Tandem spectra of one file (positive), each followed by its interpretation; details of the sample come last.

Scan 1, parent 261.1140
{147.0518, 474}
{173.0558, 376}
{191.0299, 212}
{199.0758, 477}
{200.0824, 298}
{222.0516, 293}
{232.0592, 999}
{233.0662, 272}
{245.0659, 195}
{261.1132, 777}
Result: Formula: undetermined. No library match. Eluted at 0.6 min.

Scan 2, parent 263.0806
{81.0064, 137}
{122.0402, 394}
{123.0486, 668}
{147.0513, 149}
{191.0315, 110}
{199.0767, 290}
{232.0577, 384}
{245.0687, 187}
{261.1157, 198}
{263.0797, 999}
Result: Neutral losses: H2O to 245.0687. Formula: undetermined. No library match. Eluted at 0.6 min.

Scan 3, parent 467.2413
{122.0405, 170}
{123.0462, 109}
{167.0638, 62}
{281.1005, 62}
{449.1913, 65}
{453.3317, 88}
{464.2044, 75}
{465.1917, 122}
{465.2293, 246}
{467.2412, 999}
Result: Formula: undetermined. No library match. Eluted at 2.3 min.

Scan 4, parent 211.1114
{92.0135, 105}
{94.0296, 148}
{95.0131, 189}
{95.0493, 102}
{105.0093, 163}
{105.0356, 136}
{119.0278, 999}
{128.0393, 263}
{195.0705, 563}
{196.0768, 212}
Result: Small ions: 95.0493 C6H7O+. Formula: undetermined. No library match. Eluted at 2.3 min.

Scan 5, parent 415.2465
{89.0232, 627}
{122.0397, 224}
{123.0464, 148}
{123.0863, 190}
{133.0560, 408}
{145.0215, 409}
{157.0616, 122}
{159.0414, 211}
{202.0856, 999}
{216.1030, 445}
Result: Small ions: 89.0232 C3H5O3+. Formula: undetermined. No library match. Eluted at 2.4 min.

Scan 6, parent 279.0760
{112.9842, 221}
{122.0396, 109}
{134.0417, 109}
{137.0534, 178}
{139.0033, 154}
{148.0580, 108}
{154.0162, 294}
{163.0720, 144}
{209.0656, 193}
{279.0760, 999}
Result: Formula: undetermined. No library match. Eluted at 2.4 min.

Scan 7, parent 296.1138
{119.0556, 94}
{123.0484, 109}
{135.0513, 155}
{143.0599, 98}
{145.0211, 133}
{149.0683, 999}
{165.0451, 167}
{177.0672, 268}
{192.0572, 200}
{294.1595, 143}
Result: Small ions: 143.0599 C9H7N2+. Formula: undetermined. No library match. Eluted at 2.4 min.

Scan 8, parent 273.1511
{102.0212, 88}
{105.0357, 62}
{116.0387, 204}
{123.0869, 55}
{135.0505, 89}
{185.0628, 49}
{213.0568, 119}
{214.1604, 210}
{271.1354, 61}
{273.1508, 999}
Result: Formula: undetermined. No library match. Eluted at 2.5 min.

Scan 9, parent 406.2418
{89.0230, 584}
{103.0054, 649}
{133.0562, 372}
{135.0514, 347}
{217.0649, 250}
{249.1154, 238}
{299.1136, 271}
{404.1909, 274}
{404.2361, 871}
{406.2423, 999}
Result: Small ions: 89.0230 C3H5O3+. Formula: undetermined. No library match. Eluted at 2.6 min.

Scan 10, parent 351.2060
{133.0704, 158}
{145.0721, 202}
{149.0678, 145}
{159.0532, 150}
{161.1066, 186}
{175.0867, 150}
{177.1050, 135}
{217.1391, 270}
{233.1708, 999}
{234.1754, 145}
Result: Formula: undetermined. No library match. Eluted at 2.8 min.

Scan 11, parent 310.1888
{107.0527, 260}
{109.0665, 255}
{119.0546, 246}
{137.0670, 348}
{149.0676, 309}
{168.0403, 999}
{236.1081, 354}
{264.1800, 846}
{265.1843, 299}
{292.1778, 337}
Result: Neutral losses: H2O to 292.1778. Small ions: 168.0403 C6H6N3O3+. Formula: undetermined. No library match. Eluted at 2.9 min.

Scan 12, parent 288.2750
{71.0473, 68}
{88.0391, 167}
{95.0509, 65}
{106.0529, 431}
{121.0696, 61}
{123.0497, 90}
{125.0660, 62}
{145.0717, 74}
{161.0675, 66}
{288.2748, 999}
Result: Small ions: 88.0391 C3H6NO2+. Formula: undetermined. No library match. Eluted at 2.9 min.

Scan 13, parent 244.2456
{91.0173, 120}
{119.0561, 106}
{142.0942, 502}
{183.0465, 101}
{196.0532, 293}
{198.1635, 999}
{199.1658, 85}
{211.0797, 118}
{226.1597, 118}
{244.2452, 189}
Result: Formula: undetermined. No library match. Eluted at 3.0 min.

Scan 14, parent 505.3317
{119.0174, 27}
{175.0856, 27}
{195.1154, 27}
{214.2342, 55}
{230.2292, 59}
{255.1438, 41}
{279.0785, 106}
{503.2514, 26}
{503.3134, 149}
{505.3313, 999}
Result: Formula: undetermined. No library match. Eluted at 3.0 min.

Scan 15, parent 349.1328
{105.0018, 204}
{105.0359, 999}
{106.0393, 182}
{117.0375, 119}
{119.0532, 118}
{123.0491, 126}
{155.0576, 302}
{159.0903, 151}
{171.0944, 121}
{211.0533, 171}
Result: Formula: undetermined. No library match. Eluted at 3.1 min.

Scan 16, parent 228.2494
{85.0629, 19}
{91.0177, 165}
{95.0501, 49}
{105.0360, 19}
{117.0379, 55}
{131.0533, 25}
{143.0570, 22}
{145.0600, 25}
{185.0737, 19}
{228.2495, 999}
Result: Formula: undetermined. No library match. Eluted at 3.1 min.

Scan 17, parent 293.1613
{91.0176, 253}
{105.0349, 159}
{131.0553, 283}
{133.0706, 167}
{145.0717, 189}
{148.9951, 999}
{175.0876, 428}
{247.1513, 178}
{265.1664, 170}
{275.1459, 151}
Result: Neutral losses: CO to 265.1664. Formula: undetermined. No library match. Eluted at 3.2 min.

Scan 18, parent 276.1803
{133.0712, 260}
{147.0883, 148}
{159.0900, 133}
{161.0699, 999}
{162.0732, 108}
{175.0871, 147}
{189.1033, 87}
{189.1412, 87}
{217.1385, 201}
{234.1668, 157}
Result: Formula: undetermined. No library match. Eluted at 3.3 min.

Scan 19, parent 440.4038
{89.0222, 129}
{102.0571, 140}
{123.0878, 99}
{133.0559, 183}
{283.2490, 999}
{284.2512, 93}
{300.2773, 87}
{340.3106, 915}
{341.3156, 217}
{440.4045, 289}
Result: Formula: undetermined. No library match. Eluted at 3.4 min.

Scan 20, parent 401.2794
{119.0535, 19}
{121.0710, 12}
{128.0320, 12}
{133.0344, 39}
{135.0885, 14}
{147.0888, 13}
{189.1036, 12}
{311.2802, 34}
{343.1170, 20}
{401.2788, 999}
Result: Formula: undetermined. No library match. Eluted at 3.4 min.

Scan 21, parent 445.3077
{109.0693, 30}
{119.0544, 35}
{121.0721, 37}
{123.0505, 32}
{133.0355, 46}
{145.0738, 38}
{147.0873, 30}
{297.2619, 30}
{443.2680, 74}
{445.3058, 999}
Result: Formula: undetermined. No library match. Eluted at 3.4 min.

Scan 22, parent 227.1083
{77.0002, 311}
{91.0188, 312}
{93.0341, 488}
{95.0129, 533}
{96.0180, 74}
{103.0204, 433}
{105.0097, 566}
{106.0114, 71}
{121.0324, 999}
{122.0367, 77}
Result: Small ions: 95.0129 C5H3O2+, 93.0341 C6H5O+. Formula: undetermined. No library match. Eluted at 3.5 min.

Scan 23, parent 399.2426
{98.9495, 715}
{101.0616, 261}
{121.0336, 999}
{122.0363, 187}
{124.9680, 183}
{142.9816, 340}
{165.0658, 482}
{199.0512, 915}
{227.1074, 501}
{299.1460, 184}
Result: Formula: undetermined. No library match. Eluted at 3.5 min.

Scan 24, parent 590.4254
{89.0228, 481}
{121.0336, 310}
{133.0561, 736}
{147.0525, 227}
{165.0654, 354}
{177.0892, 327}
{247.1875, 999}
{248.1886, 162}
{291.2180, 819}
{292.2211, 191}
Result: Small ions: 165.0654 C8H9N2O2+, 89.0228 C3H5O3+. Formula: undetermined. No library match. Eluted at 3.6 min.

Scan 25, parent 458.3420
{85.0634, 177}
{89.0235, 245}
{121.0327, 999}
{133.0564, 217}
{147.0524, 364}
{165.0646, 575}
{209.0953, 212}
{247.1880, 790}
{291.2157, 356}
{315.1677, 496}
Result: Small ions: 89.0235 C3H5O3+. Formula: undetermined. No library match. Eluted at 3.7 min.

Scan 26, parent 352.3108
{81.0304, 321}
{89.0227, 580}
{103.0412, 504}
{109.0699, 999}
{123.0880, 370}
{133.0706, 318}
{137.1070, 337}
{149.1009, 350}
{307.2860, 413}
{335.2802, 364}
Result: Small ions: 137.1070 C8H13N2+. Formula: undetermined. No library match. Eluted at 3.8 min.

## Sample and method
Acquired on: impact HD
Run type: medium control
Extract: methanol; C18 solid phase extraction
Material: culture supernatant (exometabolome)
Project: Pseudo-nitzschia multistriata
MassIVE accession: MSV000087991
